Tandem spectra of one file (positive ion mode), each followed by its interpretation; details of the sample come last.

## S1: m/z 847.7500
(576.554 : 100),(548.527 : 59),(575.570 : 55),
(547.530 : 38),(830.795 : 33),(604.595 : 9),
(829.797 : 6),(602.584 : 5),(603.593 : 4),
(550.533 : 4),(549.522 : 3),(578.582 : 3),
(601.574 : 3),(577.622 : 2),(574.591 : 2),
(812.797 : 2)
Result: Tentative composition C53H100NO6+. The selected precursor is its M+1 isotope peak. It comes off at 3960 s.

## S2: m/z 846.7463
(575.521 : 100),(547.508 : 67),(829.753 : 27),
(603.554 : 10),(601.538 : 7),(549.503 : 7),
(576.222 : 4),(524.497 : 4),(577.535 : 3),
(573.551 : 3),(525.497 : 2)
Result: Likely formula C53H96O6 ([M+NH4]+, ion C53H100NO6+). Class: Glycerolipids. This scan alone may not settle the call. It comes off at 3962 s.

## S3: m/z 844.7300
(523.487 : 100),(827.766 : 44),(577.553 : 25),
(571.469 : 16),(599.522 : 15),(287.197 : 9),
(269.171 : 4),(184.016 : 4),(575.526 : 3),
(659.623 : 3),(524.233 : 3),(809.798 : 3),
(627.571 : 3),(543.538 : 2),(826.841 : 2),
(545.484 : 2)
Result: Tentative composition C53H98NO6+. This scan alone may not settle the call. It comes off at 3963 s.

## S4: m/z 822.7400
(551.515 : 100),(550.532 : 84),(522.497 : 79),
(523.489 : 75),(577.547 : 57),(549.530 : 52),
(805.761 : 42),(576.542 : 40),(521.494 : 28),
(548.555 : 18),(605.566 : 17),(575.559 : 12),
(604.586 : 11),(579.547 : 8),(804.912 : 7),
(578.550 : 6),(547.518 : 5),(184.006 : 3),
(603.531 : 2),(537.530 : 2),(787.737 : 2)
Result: Tentative composition C51H98NO6+. The selected precursor is its M+2 isotope peak. It comes off at 3964 s.

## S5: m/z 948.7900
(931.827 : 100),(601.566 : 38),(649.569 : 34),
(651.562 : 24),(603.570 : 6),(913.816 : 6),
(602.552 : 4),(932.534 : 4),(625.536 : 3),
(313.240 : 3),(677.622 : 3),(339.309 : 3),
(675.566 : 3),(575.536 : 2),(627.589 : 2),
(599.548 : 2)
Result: The ion is C61H106NO6+. This scan alone may not settle the call. Some main peaks are unassigned, so the spectrum may be mixed. It comes off at 3966 s.

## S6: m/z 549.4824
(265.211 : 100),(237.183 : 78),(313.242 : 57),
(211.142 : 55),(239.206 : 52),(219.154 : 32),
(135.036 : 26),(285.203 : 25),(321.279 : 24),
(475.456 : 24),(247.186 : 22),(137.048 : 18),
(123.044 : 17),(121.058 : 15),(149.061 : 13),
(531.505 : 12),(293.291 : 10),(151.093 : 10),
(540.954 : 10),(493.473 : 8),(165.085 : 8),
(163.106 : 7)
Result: The ion is C35H65O4+. This scan alone may not settle the call. It comes off at 3972 s.

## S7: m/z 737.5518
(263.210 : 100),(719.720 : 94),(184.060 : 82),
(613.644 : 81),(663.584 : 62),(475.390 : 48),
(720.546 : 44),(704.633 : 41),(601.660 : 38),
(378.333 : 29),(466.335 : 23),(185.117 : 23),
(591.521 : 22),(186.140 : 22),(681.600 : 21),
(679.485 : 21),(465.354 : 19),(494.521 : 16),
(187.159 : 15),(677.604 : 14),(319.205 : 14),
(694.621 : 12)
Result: Tentative composition C42H78N2O6P+. This scan alone may not settle the call. It comes off at 3976 s.

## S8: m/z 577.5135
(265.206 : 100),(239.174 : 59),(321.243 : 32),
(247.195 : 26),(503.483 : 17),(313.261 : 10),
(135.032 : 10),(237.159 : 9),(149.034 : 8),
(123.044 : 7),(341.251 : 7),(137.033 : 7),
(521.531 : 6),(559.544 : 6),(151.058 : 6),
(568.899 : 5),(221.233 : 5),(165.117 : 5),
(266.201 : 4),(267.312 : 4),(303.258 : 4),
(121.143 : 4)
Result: Tentative composition C37H69O4+. This scan alone may not settle the call. It comes off at 3980 s.

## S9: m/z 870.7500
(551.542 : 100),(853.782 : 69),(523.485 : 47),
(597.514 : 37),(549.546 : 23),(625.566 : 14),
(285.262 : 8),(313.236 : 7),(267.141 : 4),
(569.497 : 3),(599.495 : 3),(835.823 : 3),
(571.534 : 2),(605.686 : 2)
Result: The ion is C55H100NO6+. This scan alone may not settle the call. It comes off at 3988 s.

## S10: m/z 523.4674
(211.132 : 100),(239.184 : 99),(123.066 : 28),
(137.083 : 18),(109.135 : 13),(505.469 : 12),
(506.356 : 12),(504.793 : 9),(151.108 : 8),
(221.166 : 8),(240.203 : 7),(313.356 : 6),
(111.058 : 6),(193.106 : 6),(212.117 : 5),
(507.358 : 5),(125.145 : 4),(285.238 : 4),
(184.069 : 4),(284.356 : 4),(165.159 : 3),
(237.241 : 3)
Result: The ion is C33H63O4+. This scan alone may not settle the call. It comes off at 3989 s.

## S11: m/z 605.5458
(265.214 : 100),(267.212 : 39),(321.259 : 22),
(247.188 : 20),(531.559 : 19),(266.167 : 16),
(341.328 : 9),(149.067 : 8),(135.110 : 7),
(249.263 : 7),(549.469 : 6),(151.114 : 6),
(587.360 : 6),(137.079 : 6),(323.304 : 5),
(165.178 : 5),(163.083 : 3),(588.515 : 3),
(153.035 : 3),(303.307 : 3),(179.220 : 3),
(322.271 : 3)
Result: Tentative composition C39H73O4+. It comes off at 4007 s.

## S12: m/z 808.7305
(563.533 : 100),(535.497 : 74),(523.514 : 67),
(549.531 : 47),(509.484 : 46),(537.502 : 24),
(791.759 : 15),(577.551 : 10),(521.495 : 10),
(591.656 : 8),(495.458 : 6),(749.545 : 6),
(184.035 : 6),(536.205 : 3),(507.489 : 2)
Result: The ion is C50H98NO6+. This scan alone may not settle the call. It comes off at 4013 s.

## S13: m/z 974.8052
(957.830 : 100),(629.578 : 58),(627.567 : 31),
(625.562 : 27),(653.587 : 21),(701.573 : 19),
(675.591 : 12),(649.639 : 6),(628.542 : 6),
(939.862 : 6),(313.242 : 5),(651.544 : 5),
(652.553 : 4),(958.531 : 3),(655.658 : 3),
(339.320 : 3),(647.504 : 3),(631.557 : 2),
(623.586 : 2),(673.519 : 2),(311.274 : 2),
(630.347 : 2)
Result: Tentative composition C63H108NO6+. This scan alone may not settle the call. It comes off at 4014 s.

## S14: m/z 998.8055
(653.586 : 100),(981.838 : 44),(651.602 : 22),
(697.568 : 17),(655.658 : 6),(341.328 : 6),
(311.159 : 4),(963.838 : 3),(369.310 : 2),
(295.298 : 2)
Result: The ion is C65H108NO6+. Class: Glycerolipids. This scan alone may not settle the call. It comes off at 4016 s.

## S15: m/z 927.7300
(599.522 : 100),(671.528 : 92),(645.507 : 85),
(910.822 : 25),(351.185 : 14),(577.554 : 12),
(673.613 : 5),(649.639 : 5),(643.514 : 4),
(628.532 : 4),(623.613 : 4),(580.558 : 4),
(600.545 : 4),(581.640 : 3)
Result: Tentative composition C59H100NaO6+. This scan alone may not settle the call. It comes off at 4017 s.

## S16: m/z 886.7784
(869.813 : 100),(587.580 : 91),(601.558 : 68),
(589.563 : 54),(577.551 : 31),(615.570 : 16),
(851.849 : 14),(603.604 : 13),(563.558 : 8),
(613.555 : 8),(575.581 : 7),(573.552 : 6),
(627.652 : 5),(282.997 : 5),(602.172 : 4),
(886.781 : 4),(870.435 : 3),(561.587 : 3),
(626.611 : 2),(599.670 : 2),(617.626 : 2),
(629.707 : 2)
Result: Tentative composition C56H104NO6+. This scan alone may not settle the call. It comes off at 4025 s.

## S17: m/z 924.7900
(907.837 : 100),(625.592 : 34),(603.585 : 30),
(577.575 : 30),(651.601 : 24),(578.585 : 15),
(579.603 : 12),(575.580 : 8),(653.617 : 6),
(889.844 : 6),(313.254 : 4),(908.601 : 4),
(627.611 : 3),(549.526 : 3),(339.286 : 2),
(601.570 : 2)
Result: Tentative composition C59H106NO6+. This scan alone may not settle the call. It comes off at 4030 s.

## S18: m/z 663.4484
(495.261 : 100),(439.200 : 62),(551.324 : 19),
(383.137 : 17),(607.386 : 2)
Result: [M+H]+ of C42H63O4P; probably Tris(2,4-di-tert-butylphenyl)phosphate, CC(C)(C)c1ccc(OP(=O)(Oc2ccc(C(C)(C)C)cc2C(C)(C)C)Oc2ccc(C(C)(C)C)cc2C(C)(C)C)c(C(C)(C)C)c1 or a near isomer. Class: Organic phosphoric acids and derivatives. It comes off at 4031 s.
Candidates for C42H63O4P [M+H]+, with the chance of each: Tris(2,4-di-tert-butylphenyl)phosphate, CC(C)(C)c1ccc(OP(=O)(Oc2ccc(C(C)(C)C)cc2C(C)(C)C)Oc2ccc(C(C)(C)C)cc2C(C)(C)C)c(C(C)(C)C)c1, p=0.43; tris(3,5-ditert-butylphenyl) phosphate, CC(C)(C)c1cc(OP(=O)(Oc2cc(C(C)(C)C)cc(C(C)(C)C)c2)Oc2cc(C(C)(C)C)cc(C(C)(C)C)c2)cc(C(C)(C)C)c1, p=0.03; not listed, p=0.54

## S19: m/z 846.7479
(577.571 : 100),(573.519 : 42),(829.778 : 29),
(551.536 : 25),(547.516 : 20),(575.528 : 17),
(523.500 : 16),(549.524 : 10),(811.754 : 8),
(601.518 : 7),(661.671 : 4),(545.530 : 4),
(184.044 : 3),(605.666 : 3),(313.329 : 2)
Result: Tentative composition C53H100NO6+. It comes off at 4034 s.

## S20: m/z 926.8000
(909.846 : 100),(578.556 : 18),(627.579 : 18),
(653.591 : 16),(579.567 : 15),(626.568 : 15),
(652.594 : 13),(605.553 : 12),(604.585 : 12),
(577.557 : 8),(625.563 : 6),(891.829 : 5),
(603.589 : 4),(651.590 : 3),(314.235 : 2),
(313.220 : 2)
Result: Tentative composition C59H106NO6+. The selected precursor is its M+2 isotope peak. It comes off at 4035 s.

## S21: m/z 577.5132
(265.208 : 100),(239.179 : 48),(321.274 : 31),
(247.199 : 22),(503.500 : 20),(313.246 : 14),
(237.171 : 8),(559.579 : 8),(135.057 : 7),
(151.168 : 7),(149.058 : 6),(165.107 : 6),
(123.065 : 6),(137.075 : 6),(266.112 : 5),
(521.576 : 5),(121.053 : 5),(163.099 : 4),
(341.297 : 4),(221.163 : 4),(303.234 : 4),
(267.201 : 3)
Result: The ion is C37H69O4+. This scan alone may not settle the call. It comes off at 4041 s.

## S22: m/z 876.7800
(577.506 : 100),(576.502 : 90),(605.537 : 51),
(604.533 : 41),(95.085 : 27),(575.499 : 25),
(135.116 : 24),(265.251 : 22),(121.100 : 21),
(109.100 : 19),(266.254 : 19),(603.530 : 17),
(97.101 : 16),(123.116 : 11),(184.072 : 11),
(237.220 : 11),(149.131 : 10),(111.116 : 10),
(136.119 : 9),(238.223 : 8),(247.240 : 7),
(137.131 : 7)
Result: Low-mass fragments fit 149.131 C11H17+, 135.116 C10H15+, 123.116 C9H15+, 121.100 C9H13+, 111.116 C8H15+, 109.100 C8H13+, 97.101 C7H13+, 95.085 C7H11+. It comes off at 4041 s.

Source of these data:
Source: Homo sapiens
MS platform: LTQ Orbitrap Velos
Study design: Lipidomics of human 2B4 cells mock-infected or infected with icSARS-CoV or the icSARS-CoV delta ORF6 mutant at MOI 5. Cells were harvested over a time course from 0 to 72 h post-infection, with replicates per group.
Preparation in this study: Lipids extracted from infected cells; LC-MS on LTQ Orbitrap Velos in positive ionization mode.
Material: cells
Time: 24 h post-infection
Method: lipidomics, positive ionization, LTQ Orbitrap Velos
Dose: MOI 5
Strain: 2B4
Treatment: icSARS-CoV infection
Data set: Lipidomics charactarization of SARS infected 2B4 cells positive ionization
